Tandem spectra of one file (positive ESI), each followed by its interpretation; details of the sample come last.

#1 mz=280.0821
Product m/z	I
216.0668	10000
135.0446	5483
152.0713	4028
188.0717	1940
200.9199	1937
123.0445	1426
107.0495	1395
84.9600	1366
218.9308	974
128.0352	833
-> By mass alone: 107.0495 C7H7O+. RT 135 s.

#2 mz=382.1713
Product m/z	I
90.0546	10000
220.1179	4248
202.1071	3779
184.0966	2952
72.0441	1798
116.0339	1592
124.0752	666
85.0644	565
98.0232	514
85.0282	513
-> Tentatively CC(C)(COC1OC(CO)C(O)C(O)C1O)C(O)C(=O)NCCC(=O)O or a related isomer (C15H27NO10, [M+H]+). RT 139 s.
Ranked candidates for C15H27NO10 [M+H]+: CC(C)(COC1OC(CO)C(O)C(O)C1O)C(O)C(=O)NCCC(=O)O (0.23) | other (0.77)
Fragment ions: m/z 220.1179 C9H18NO5+ | m/z 202.1071 C9H16NO4+ | m/z 184.0966 C9H14NO3+ | m/z 124.0752 C7H10NO+ | m/z 116.0339 C4H6NO3+ | m/z 98.0232 C4H4NO2+ | m/z 90.0546 C3H8NO2+ | m/z 85.0644 C5H9O+ | m/z 85.0282 C4H5O2+ | m/z 72.0441 C3H6NO+

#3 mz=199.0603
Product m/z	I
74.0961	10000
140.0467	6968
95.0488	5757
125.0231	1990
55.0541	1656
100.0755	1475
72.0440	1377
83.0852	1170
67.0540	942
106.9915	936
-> Composition C9H11O5+; not identified further. Class: Benzene and substituted derivatives. RT 148 s.
Fragment ions: m/z 140.0467 C7H8O3+• | m/z 125.0231 C6H5O3+ | m/z 95.0488 C6H7O+ | m/z 83.0852 C6H11+ | m/z 67.0540 C5H7+ | m/z 55.0541 C4H7+

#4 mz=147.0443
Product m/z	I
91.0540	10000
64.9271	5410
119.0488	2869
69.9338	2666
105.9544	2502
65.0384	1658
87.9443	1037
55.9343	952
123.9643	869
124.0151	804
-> Composition C9H7O2+; not identified further. A better scan would help confirm this. RT 149 s.
Fragment ions: m/z 119.0488 C8H7O+ | m/z 91.0540 C7H7+ | m/z 65.0384 C5H5+

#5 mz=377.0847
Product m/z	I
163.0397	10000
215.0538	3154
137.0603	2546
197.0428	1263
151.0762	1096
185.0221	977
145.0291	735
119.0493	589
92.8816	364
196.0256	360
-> Composition C16H18NaO9+; not identified further. A better scan would help confirm this. RT 157 s.

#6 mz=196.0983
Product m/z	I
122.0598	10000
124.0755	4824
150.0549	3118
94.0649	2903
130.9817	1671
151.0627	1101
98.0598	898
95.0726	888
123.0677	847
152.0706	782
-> Losses from the precursor: C2H6O to 150.0549. By mass alone: 152.0706 C8H10NO2+, 124.0755 C7H10NO+, 122.0598 C7H8NO+, 98.0598 C5H8NO+, 94.0649 C6H8N+. RT 161 s.

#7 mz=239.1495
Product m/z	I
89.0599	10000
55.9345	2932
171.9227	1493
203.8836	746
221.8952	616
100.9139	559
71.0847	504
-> [M+H]+ of C10H22O6; best candidate, uncertain: pentaethylene glycol, OCCOCCOCCOCCOCCO. RT 166 s.
Ranked candidates for C10H22O6 [M+H]+: pentaethylene glycol, OCCOCCOCCOCCOCCO (0.51) | other (0.49)
Fragment ions: m/z 89.0599 C4H9O2+ | m/z 71.0847 C5H11+

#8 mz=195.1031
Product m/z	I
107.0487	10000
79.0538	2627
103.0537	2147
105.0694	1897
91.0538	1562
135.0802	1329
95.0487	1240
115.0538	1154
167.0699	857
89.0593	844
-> Likely formula C11H14O3 ([M+H]+, ion C11H15O3+). RT 169 s.
Fragment ions: m/z 167.0699 C9H11O3+ | m/z 135.0802 C9H11O+ | m/z 115.0538 C9H7+ | m/z 107.0487 C7H7O+ | m/z 105.0694 C8H9+ | m/z 103.0537 C8H7+ | m/z 95.0487 C6H7O+ | m/z 91.0538 C7H7+ | m/z 79.0538 C6H7+

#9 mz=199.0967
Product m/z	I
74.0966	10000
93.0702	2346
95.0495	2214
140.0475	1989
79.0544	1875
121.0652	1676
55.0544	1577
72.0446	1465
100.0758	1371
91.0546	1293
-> Likely formula C10H14O4 ([M+H]+, ion C10H15O4+). Some main peaks are unassigned, so the spectrum may be mixed. RT 176 s.

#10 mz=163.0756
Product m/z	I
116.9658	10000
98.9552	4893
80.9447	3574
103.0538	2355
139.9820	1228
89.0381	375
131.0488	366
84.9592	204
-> Composition C10H11O2+; not identified further. Some main peaks are unassigned, so the spectrum may be mixed. RT 184 s.

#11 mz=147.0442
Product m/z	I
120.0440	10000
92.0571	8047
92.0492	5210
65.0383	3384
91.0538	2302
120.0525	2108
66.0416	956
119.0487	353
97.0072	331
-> Tentative composition C9H7O2+. Possibly formed in the source. Some main peaks are unassigned, so the spectrum may be mixed. RT 191 s.

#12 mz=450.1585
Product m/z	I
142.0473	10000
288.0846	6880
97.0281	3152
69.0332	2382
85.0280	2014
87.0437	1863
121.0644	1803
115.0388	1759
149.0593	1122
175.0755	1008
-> By mass alone: 121.0644 C8H9O+, 115.0388 C5H7O3+, 97.0281 C5H5O2+, 87.0437 C4H7O2+, 85.0280 C4H5O2+, 69.0332 C4H5O+. RT 191 s.

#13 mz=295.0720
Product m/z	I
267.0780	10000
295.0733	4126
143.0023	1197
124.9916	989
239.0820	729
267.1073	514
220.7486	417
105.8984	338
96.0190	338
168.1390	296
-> Tentative composition C16H11N2O4+. Another ion of the same compound would help confirm this. RT 193 s.

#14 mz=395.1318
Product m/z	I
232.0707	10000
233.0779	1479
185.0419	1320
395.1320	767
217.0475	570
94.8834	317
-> [M+Na]+ of C17H24O9; probably Syringin, COc1cc(C=CCO)cc(OC)c1OC1OC(CO)C(O)C(O)C1O or a near isomer. Class: Organooxygen compounds. RT 197 s.
Ranked candidates for C17H24O9 [M+Na]+: Syringin, COc1cc(C=CCO)cc(OC)c1OC1OC(CO)C(O)C(O)C1O (0.90) | other (0.10)
Fragment ions: m/z 395.1320 precursor | m/z 233.0779 C11H14NaO4+ | m/z 232.0707 C11H13NaO4+• | m/z 185.0419 C6H10NaO5+

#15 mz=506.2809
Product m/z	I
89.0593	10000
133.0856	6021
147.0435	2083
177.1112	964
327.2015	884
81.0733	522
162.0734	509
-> Likely formula C20H40O13 ([M+NH4]+, ion C20H44NO13+). A better scan would help confirm this. RT 198 s.
Ranked candidates for C20H40O13 [M+NH4]+: OCCOCCOCCOCCOCCOCCOCCOC1OC(CO)C(O)C(O)C1O (in silico) (0.16) | other (0.84)
Fragment ions: m/z 327.2015 C14H31O8+ | m/z 177.1112 C8H17O4+ | m/z 147.0435 C9H7O2+ | m/z 133.0856 C6H13O3+ | m/z 89.0593 C4H9O2+

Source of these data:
Source: Piper nigrum
Study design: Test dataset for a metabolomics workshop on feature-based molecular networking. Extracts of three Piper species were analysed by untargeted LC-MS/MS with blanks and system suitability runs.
Method: Orbitrap ID-X, LC-MS/MS
Study: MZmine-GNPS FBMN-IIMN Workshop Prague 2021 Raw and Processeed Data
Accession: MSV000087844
